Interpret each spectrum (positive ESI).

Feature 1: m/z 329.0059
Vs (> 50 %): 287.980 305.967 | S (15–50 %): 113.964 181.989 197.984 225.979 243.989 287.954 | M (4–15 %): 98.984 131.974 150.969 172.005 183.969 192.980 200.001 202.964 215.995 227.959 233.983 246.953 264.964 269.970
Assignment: Reads as inorganic or metal-containing ion. Observed at 1.1 min.

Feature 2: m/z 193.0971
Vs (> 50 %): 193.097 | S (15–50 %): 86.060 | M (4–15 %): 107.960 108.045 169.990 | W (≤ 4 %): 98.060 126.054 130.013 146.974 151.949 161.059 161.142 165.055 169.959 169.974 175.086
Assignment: Tentative composition C10H13N2O2+. Observed at 1.4 min.
Peaks:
- 86.060 = C4H8NO+
- 98.060 = C5H8NO+ (C5H5NO lost)
- 108.045 = C6H6NO+ (C4H7NO lost)
- 126.054 = C6H8NO2+ (C4H5N lost)
- 175.086 = C10H11N2O+ (H2O lost)
- 193.097 = C10H13N2O2+ (precursor)

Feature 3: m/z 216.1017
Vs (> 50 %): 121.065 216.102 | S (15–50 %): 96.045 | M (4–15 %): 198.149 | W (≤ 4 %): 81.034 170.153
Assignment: Ion C13H14NO2+, likely [M+H]+ of C13H13NO2; structure open. Observed at 1.9 min.
Peaks:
- 96.045 = C5H6NO+
- 121.065 = C8H9O+ (C5H5NO lost)
- 216.102 = C13H14NO2+ (precursor)

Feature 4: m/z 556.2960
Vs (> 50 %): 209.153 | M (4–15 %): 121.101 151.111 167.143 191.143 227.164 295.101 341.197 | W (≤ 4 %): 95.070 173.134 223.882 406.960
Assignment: Ion C24H46NO13+, likely [M+NH4]+ of C24H42O13; structure open. Observed at 3.0 min.
Peaks:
- 121.101 = C9H13+
- 151.111 = C10H15O+
- 167.143 = C11H19O+
- 191.143 = C13H19O+
- 209.153 = C13H21O2+
- 227.164 = C13H23O3+

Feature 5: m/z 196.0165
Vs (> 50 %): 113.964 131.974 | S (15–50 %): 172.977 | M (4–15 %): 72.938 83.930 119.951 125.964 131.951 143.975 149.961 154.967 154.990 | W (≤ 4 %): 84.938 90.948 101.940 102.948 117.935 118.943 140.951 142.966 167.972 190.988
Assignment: Reads as inorganic or metal-containing ion. Observed at 5.0 min.

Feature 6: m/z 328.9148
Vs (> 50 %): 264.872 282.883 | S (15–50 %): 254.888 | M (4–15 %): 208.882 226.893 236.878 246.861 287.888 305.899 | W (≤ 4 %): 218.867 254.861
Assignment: Reads as inorganic or metal-containing ion. Observed at 5.0 min.

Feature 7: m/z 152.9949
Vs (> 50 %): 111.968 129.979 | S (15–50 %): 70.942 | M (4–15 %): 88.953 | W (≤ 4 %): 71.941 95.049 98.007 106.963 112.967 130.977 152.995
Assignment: Reads as inorganic or metal-containing ion. Observed at 5.0 min.

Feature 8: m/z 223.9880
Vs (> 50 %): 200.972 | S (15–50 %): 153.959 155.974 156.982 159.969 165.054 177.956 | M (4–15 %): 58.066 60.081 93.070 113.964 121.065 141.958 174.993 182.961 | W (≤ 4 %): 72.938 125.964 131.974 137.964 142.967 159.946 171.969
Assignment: No annotation. Observed at 5.0 min.

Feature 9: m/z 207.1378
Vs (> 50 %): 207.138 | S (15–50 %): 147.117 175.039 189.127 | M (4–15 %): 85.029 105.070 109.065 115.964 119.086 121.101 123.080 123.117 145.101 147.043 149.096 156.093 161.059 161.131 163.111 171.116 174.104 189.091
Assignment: Ion C13H19O2+, likely [M+H]+ of C13H18O2; structure open. A better scan would help confirm this. Observed at 6.1 min.
Peaks:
- 85.029 = C4H5O2+
- 105.070 = C8H9+
- 109.065 = C7H9O+ (C6H10O lost)
- 119.086 = C9H11+ (C4H8O2 lost)
- 121.101 = C9H13+ (C4H6O2 lost)
- 123.080 = C8H11O+ (C5H8O lost)
- 123.117 = C9H15+ (C4H4O2 lost)
- 145.101 = C11H13+ (C2H6O2 lost)
- 147.117 = C11H15+ (C2H4O2 lost)
- 149.096 = C10H13O+ (C3H6O lost)
- 156.093 = C12H12+•
- 161.131 = C12H17+ (CH2O2 lost)
- 163.111 = C11H15O+ (C2H4O lost)
- 171.116 = C13H15+ (2 H2O lost)
- 174.104 = C12H14O+•
- 189.127 = C13H17O+ (H2O lost)
- 207.138 = C13H19O2+ (precursor)
Structure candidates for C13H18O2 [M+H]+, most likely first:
- 4% CC1=CCC2(O1)C(C)=CC(=O)CC2(C)C
- 4% 4-Oxo-b-ionone, CC(=O)C=CC1=C(C)C(=O)CCC1(C)C
- 4% 3,5,5-trimethyl-4-[(E)-3-oxobut-1-enyl]cyclohex-2-en-1-one, CC(=O)C=CC1C(C)=CC(=O)CC1(C)C
- 3% C=C1C=CCC(C)(C)C1(O)C=CC(C)=O
- 85% none of these

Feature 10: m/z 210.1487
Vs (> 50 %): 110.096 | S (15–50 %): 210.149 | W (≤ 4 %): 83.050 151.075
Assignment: Ion C12H20NO2+, likely [M+H]+ of C12H19NO2; structure open. Observed at 6.3 min.
Peaks:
- 110.096 = C7H12N+
- 210.149 = C12H20NO2+ (precursor)

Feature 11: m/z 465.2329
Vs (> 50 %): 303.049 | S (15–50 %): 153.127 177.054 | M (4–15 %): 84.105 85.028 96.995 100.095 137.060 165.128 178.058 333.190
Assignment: Tentative composition C21H37O11+. Another ion of the same compound would help confirm this. Much of the strong signal is not assigned to this ion. Observed at 6.6 min.

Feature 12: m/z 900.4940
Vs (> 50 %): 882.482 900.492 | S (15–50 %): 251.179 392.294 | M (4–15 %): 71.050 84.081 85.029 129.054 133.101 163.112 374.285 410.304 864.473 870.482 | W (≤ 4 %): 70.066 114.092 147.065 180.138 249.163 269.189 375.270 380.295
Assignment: Tentative composition C45H74NO17+. Observed at 6.8 min.
Peaks:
- 70.066 = C4H8N+
- 71.050 = C4H7O+
- 84.081 = C5H10N+
- 85.029 = C4H5O2+
- 114.092 = C6H12NO+
- 129.054 = C6H9O3+
- 133.101 = C10H13+
- 147.065 = C6H11O4+
- 163.112 = C11H15O+
- 180.138 = C11H18NO+
- 249.163 = C19H21+
- 251.179 = C19H23+
- 269.189 = C19H25O+
- 380.295 = C26H38NO+
- 392.294 = C27H38NO+
- 410.304 = C27H40NO2+
- 864.473 = C45H70NO15+ (2 H2O lost)
- 870.482 = C44H72NO16+ (CH2O lost)
- 882.482 = C45H72NO16+ (H2O lost)
- 900.492 = C45H74NO17+ (precursor)
Structure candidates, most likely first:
- 15% CC1OC(OC2C(CO)OC(OC3CCC4(C)C(=CCC5C4CC(O)C4(C)C5CC5OC6(CCC(CO)CN6)C(C)C54)C3)C(OC3OC(C)C(O)C(O)C3O)C2O)C(O)C(O)C1O as [M+H]+
- 4% C=C1CCC2(OC1)OC1CC3C4CC=C5CC(OC6OC(CO)C(OC7OC(CO)C(O)C(O)C7O)C(O)C6OC6OC(C)C(O)C(O)C6O)CCC5(C)C4CCC3(C)C1C2C as [M+NH4]+
- 81% none of these

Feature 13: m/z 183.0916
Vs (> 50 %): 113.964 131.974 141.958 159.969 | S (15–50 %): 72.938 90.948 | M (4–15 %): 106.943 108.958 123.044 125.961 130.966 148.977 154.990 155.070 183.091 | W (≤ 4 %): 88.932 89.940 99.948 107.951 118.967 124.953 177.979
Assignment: Reads as inorganic or metal-containing ion. Observed at 6.9 min.

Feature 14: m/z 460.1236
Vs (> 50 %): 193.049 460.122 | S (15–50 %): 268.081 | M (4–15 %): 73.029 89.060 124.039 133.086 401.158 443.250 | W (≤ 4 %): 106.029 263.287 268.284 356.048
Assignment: Tentative composition C22H22NO10+. Observed at 6.9 min.
Peaks:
- 73.029 = C3H5O2+
- 89.060 = C4H9O2+
- 106.029 = C6H4NO+
- 124.039 = C6H6NO2+
- 133.086 = C6H13O3+
- 193.049 = C10H9O4+
- 268.081 = C12H14NO6+
- 460.122 = C22H22NO10+ (precursor)
Structure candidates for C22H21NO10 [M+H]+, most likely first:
- 11% Cc1cc(=O)c2c(O)cc(OC3OC(COC(=O)c4cccnc4)C(O)C(O)C3O)cc2o1 (in silico)
- 89% none of these

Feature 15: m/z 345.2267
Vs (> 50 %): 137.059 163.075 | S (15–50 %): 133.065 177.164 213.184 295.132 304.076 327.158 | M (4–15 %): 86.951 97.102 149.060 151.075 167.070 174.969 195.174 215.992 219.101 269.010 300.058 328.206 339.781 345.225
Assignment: Tentative composition C18H33O6+. Observed at 7.1 min.
Peaks:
- 97.102 = C7H13+
- 133.065 = C9H9O+
- 137.059 = C8H9O2+
- 149.060 = C9H9O2+
- 151.075 = C9H11O2+
- 163.075 = C10H11O2+
- 167.070 = C9H11O3+
- 177.164 = C13H21+
- 195.174 = C13H23O+
- 213.184 = C13H25O2+
- 345.225 = C18H33O6+ (precursor)

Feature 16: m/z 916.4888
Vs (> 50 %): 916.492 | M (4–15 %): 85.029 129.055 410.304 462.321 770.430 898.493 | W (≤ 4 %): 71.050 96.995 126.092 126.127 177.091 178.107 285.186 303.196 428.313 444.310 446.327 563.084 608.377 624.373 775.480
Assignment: Tentative composition C45H74NO18+. Likely class: Steroids and steroid derivatives. Observed at 7.3 min.
Peaks:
- 71.050 = C4H7O+
- 85.029 = C4H5O2+
- 126.092 = C7H12NO+
- 126.127 = C8H16N+
- 129.055 = C6H9O3+
- 177.091 = C11H13O2+
- 178.107 = C7H16NO4+
- 303.196 = C19H27O3+
- 410.304 = C27H40NO2+
- 444.310 = C27H42NO4+
- 446.327 = C27H44NO4+
- 462.321 = C27H44NO5+
- 624.373 = C33H54NO10+
- 770.430 = C39H64NO14+
- 916.492 = C45H74NO18+ (precursor)
Structure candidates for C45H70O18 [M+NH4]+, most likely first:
- 14% CC1CCC2(OC1)OC1CC3C4CC=C5CC(OC6OC(C(=O)O)C(O)C(O)C6OC6OC(CO)C(O)C(O)C6OC6OC(C)C(O)C(O)C6O)CCC5(C)C4CCC3(C)C1C2C
- 86% none of these

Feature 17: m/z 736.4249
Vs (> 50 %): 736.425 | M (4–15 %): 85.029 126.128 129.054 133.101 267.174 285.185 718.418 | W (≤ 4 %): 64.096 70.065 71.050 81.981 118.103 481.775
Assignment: Tentative composition C39H62NO12+. Observed at 7.6 min.
Peaks:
- 70.065 = C4H8N+
- 71.050 = C4H7O+
- 85.029 = C4H5O2+
- 126.128 = C8H16N+
- 129.054 = C6H9O3+
- 133.101 = C10H13+
- 267.174 = C19H23O+
- 285.185 = C19H25O2+
- 736.425 = C39H62NO12+ (precursor)

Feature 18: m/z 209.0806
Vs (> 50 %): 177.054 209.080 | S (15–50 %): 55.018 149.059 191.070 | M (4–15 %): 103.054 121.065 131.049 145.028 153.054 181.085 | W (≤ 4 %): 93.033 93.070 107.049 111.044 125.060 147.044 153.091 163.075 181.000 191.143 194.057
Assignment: [M+H]+ of C11H12O4, probably Sinapaldehyde, COc1cc(C=CC=O)cc(OC)c1O. Observed at 7.7 min.
Peaks:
- 55.018 = C3H3O+
- 93.070 = C7H9+
- 103.054 = C8H7+
- 121.065 = C8H9O+ (C3H4O3 lost)
- 125.060 = C7H9O2+ (C4H4O2 lost)
- 131.049 = C9H7O+ (C2H6O3 lost)
- 145.028 = C9H5O2+ (C2H8O2 lost)
- 149.059 = C9H9O2+ (C2H4O2 lost)
- 153.054 = C8H9O3+ from *c1cc(OC)c(O)c(OC)c1
- 177.054 = C10H9O3+ feruloyl acylium
- 181.085 = C10H13O3+ (CO lost)
- 191.070 = C11H11O3+ (H2O lost)
- 209.080 = C11H13O4+ (precursor)
Structure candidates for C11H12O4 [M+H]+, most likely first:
- 77% Sinapaldehyde, COc1cc(C=CC=O)cc(OC)c1O
- 23% none of these

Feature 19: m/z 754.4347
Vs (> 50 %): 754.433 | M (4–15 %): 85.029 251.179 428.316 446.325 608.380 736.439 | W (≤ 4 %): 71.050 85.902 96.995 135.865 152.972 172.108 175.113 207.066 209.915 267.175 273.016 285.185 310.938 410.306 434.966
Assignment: Fragments with one fitting formula: 172.108 C7H14N3O2+, 85.029 C4H5O2+. Observed at 7.8 min.

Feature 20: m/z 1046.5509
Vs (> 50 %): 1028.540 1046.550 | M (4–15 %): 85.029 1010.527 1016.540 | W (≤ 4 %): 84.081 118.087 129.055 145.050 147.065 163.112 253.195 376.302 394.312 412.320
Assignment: Ion C51H84NO21+, likely [M+H]+ of C51H83NO21; structure open. Likely class: Steroids and steroid derivatives. Observed at 7.8 min.
Peaks:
- 85.029 = C4H5O2+
- 129.055 = C6H9O3+
- 1016.540 = C50H82NO20+ (CH2O lost)
- 1028.540 = C51H82NO20+ (H2O lost)
- 1046.550 = C51H84NO21+ (precursor)
Structure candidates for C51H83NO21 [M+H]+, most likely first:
- 14% Solaradixine, CC1CCC2(NC1)OC1CC3C4CC=C5CC(OC6OC(CO)C(O)C(OC7OC(CO)C(O)C(O)C7OC7OC(CO)C(O)C(O)C7O)C6OC6OC(C)C(O)C(O)C6O)CCC5(C)C4CCC3(C)C1C2C
- 86% none of these

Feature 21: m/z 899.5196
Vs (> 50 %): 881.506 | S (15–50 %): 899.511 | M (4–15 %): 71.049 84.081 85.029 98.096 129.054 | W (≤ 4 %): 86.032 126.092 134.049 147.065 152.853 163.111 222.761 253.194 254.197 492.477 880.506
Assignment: Fragments with one fitting formula: 129.054 C6H9O3+, 85.029 C4H5O2+, 71.049 C4H7O+. Observed at 7.9 min.

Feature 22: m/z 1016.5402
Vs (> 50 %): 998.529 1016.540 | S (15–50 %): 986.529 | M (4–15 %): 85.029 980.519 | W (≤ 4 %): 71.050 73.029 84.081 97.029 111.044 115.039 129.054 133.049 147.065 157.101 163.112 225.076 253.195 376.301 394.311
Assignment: Neutral losses: H2O to 998.529, CH2O to 986.529, 2 H2O to 980.519. Fragments with one fitting formula: 85.029 C4H5O2+. Observed at 7.9 min.

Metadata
Organism or sample type: Solanum swartzianum
Mass spectrometer: Q Exactive Plus
Study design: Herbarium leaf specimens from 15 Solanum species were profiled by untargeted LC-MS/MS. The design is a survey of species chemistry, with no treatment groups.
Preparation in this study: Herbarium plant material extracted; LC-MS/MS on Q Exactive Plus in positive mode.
Material: herbarium plant specimen
Method: positive mode, Q Exactive Plus
Dataset: RFA Herbarium Solanum samples 2018
